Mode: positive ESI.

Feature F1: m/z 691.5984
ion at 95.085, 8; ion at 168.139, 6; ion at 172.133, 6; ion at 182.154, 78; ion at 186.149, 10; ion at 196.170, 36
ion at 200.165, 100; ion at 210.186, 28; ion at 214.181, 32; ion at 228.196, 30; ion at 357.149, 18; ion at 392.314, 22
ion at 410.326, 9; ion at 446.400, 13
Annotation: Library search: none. Ranked ion formulas (unconfirmed): C42H79N2O5+ (86% of fragment height). Assuming C42H79N2O5+: main product ions: 446.400 C29H52NO2+, 410.326 C24H44NO4+, 228.196 C13H26NO2+, 214.181 C12H24NO2+, 210.186 C13H24NO+, 200.165 C11H22NO2+, 196.170 C12H22NO+, 186.149 C10H20NO2+, 182.154 C11H20NO+, 172.133 C9H18NO2+, 168.139 C10H18NO+, 95.085 C7H11+. Eluted at 12.3 min.

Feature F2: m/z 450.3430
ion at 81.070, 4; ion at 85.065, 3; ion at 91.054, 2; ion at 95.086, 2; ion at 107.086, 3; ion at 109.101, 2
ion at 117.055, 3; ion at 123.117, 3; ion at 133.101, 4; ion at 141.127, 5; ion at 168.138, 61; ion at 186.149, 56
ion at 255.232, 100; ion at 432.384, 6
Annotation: Tentative composition C23H48NO7+. Another ion of the same compound would help confirm this. (p = 0.77). Eluted at 11.3 min.
Fragment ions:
- m/z 81.070 C6H9+
- m/z 141.127 C9H17O+
- m/z 168.138 C10H18NO+
- m/z 186.149 C10H20NO2+
- m/z 255.232 C16H31O2+ (loss of C7H17NO5)

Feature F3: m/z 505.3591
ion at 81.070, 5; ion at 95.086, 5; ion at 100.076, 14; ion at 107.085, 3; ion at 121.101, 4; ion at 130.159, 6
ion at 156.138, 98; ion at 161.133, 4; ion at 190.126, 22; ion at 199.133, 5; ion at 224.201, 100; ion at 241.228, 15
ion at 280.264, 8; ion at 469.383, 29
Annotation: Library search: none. No confident formula. Neutral losses: HCl to 469.383. Small ions: 156.138 C9H18NO+, 130.159 C8H20N+, 100.076 C5H10NO+, 95.086 C7H11+, 81.070 C6H9+. Eluted at 12.3 min.

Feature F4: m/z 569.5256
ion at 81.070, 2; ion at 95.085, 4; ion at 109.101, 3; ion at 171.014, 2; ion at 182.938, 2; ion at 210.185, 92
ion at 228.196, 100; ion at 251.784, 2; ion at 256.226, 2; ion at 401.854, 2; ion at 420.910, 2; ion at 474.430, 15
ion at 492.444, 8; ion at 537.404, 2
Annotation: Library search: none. Ranked ion formulas (unconfirmed): C34H69N2O4+ (66% of fragment height). Assuming C34H69N2O4+: fragments: 474.430 C31H56NO2+, 228.196 C13H26NO2+, 210.185 C13H24NO+. Eluted at 12.4 min.

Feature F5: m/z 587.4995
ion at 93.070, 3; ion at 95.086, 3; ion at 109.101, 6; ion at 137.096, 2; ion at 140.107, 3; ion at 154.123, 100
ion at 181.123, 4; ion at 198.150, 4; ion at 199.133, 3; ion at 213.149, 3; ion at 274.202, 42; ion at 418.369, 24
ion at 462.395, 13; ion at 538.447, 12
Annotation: Tentative composition C33H67N2O6+. Another ion of the same compound would help confirm this. (p = 0.81). Eluted at 12.0 min.
Fragment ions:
- m/z 109.101 C8H13+
- m/z 154.123 C9H16NO+
- m/z 274.202 C14H28NO4+
- m/z 538.447 C32H60NO5+ (loss of CH7NO)

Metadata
Source given for the study: environmental samples
Mass spectrometer: Q Exactive
Study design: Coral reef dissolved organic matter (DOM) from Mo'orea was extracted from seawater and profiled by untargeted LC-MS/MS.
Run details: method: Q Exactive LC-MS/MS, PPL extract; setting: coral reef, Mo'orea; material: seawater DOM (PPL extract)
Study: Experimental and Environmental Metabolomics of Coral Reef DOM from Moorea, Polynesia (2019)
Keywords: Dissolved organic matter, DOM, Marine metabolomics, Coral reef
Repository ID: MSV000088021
